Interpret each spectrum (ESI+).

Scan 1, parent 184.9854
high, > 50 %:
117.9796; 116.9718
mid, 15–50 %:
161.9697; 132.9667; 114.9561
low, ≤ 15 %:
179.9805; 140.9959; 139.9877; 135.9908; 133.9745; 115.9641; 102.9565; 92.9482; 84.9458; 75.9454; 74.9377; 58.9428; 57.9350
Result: Reads as inorganic or metal-containing ion. It comes off at 416 s.

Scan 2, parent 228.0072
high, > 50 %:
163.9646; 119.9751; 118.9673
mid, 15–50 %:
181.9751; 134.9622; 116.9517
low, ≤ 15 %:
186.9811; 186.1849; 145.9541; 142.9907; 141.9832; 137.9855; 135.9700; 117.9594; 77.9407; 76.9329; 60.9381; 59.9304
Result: Reads as inorganic or metal-containing ion. It comes off at 417 s.

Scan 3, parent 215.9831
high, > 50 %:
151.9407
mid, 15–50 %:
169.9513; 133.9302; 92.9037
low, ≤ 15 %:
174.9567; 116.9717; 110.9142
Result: Reads as inorganic or metal-containing ion. It comes off at 417 s.

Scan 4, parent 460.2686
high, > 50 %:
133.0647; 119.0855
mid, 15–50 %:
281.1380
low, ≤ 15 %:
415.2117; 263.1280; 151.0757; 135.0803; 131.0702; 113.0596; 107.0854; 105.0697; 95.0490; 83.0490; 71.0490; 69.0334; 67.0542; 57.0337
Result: Tentative composition C26H38NO6+. It comes off at 418 s.
Annotated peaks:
281.1380: C15H21O5+
263.1280: C15H19O4+
135.0803: C9H11O+
133.0647: C9H9O+
131.0702: C6H11O3+
119.0855: C9H11+
113.0596: C6H9O2+
107.0854: C8H11+
105.0697: C8H9+
95.0490: C6H7O+
69.0334: C4H5O+

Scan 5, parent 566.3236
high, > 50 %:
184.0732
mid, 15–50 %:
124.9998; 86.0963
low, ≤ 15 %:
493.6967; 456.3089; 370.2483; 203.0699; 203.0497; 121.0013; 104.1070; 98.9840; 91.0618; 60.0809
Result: Tentatively the lipid PC 22:5 (C30H50NO8P, [M+H-H2O]+). It comes off at 418 s.
Annotated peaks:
184.0732: C5H15NO4P+
124.9998: C2H6O4P+
86.0963: C5H12N+
60.0809: C3H10N+

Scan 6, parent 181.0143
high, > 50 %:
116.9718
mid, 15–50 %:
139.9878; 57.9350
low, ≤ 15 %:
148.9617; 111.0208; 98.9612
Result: Reads as inorganic or metal-containing ion. It comes off at 419 s.

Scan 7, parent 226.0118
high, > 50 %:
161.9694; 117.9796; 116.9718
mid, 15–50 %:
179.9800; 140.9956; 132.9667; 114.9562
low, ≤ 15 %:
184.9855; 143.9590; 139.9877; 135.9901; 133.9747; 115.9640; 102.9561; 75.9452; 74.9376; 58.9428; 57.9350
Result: Reads as inorganic or metal-containing ion. It comes off at 419 s.

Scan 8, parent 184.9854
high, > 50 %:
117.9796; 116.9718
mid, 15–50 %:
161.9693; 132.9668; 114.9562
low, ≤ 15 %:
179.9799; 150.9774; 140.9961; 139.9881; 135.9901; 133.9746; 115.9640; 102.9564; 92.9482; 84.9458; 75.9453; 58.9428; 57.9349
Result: Reads as inorganic or metal-containing ion. It comes off at 420 s.

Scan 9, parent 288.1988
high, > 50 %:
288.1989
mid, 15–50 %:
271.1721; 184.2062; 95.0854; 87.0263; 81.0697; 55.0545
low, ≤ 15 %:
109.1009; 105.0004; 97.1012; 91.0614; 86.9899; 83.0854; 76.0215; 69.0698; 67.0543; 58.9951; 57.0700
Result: Tentatively 2-undecyl-1,3-thiazolidine-4-carboxylic Acid, CCCCCCCCCCCC1NC(C(=O)O)CS1 or a related isomer (C15H29NO2S, [M+H]+). It comes off at 420 s.
Chance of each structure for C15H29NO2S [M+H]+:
2-undecyl-1,3-thiazolidine-4-carboxylic Acid, CCCCCCCCCCCC1NC(C(=O)O)CS1, p=56%
2-undecan-2-yl-1,3-thiazolidine-4-carboxylic acid, CCCCCCCCCC(C)C1NC(C(=O)O)CS1, p=10%
other, p=34%
Annotated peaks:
288.1989: precursor
271.1721: C15H27O2S+
184.2062: C12H26N+
109.1009: C8H13+
105.0004: C3H5O2S+
97.1012: C7H13+
95.0854: C7H11+
87.0263: C4H7S+
86.9899: C3H3OS+
83.0854: C6H11+
81.0697: C6H9+
76.0215: C2H6NS+
69.0698: C5H9+
67.0543: C5H7+
58.9951: C2H3S+
57.0700: C4H9+
55.0545: C4H7+

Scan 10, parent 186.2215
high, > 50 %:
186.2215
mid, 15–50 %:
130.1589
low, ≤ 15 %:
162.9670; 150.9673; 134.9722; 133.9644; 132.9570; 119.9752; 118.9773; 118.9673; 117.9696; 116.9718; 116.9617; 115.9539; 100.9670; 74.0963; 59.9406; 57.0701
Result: The ion is C12H28N+. It comes off at 421 s.

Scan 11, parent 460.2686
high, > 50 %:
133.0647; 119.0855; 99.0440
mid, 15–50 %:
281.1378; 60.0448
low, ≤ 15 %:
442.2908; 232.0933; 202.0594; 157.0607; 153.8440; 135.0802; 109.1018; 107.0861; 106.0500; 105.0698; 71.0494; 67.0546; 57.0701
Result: Tentative composition C26H38NO6+. A better scan would help confirm this. It comes off at 422 s.
Annotated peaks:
281.1378: C15H21O5+
135.0802: C9H11O+
133.0647: C9H9O+
119.0855: C9H11+
109.1018: C8H13+
107.0861: C8H11+
105.0698: C8H9+
99.0440: C5H7O2+
71.0494: C4H7O+
67.0546: C5H7+
57.0701: C4H9+

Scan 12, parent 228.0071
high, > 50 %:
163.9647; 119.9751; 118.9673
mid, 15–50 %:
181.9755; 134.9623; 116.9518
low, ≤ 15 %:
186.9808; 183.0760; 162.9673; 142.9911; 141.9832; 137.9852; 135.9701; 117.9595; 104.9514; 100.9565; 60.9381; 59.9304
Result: Reads as inorganic or metal-containing ion. It comes off at 422 s.

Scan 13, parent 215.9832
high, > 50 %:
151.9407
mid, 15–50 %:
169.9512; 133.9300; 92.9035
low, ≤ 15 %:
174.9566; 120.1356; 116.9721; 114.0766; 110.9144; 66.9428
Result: Reads as inorganic or metal-containing ion. It comes off at 422 s.

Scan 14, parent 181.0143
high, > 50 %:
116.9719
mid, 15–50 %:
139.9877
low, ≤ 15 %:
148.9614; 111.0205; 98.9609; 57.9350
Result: Reads as inorganic or metal-containing ion. It comes off at 423 s.

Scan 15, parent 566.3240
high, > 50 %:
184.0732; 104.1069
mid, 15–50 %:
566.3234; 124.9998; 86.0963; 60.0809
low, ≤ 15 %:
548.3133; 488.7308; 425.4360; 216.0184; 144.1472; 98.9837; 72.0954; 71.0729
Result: Tentative composition C30H49NO7P+. It comes off at 423 s.
Annotated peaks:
566.3234: precursor
548.3133: C30H47NO6P+
184.0732: C5H15NO4P+
124.9998: C2H6O4P+
104.1069: C5H14NO+
86.0963: C5H12N+
60.0809: C3H10N+

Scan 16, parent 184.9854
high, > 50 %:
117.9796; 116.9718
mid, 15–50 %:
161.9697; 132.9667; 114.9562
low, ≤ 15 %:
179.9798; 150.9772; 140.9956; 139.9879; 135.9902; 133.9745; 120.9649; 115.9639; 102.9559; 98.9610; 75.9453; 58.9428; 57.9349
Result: Reads as inorganic or metal-containing ion. It comes off at 423 s.

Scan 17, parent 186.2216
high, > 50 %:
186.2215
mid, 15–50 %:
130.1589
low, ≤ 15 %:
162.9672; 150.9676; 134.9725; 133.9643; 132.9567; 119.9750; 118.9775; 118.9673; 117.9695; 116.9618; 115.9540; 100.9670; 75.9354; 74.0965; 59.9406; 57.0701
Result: The ion is C12H28N+. It comes off at 425 s.

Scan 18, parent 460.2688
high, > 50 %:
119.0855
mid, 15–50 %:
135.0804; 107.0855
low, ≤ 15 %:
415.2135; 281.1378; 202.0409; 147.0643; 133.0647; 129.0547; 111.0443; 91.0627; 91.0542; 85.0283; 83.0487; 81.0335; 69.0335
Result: Ion C26H38NO6+, likely [M+NH4]+ of C26H34O6; structure open. A better scan would help confirm this. It comes off at 425 s.
Annotated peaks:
135.0804: C9H11O+
133.0647: C9H9O+
119.0855: C9H11+
107.0855: C8H11+
69.0335: C4H5O+

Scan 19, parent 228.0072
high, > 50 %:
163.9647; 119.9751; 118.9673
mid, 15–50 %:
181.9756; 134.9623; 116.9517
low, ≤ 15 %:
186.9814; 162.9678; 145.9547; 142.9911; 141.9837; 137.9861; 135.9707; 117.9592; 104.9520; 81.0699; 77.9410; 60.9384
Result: Reads as inorganic or metal-containing ion. It comes off at 426 s.

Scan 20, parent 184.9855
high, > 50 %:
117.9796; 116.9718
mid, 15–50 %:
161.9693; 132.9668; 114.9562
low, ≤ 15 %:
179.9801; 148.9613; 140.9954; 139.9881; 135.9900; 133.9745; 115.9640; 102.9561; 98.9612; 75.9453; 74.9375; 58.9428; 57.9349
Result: Reads as inorganic or metal-containing ion. It comes off at 427 s.

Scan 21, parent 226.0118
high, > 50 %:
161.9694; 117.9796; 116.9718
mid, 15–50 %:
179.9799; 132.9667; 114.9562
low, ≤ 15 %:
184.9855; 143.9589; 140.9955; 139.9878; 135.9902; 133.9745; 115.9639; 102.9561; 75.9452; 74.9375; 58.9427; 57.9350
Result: Reads as inorganic or metal-containing ion. It comes off at 427 s.

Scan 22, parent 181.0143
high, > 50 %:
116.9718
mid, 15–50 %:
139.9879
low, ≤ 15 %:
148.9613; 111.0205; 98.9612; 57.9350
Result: Reads as inorganic or metal-containing ion. It comes off at 427 s.

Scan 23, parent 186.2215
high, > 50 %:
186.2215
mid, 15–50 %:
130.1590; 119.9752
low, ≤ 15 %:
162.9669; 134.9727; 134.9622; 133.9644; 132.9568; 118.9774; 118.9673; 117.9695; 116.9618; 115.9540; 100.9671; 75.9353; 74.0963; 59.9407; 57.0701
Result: The ion is C12H28N+. It comes off at 428 s.

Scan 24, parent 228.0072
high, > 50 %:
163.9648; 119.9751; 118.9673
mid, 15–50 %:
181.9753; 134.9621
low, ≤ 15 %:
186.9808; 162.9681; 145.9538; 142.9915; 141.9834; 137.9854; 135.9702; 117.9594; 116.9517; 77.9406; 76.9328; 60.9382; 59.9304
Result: Reads as inorganic or metal-containing ion. It comes off at 429 s.

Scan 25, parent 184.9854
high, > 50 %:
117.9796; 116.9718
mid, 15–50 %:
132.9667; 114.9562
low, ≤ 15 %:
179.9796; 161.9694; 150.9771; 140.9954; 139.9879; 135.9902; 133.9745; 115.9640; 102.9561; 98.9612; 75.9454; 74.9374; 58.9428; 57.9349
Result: Reads as inorganic or metal-containing ion. It comes off at 431 s.

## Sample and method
Source: Mus musculus
Instrument: Q Exactive
Material: kidney
Genotype: wild type
Extract: 70% methanol
Project: BAAT knockout mouse metabolome
MassIVE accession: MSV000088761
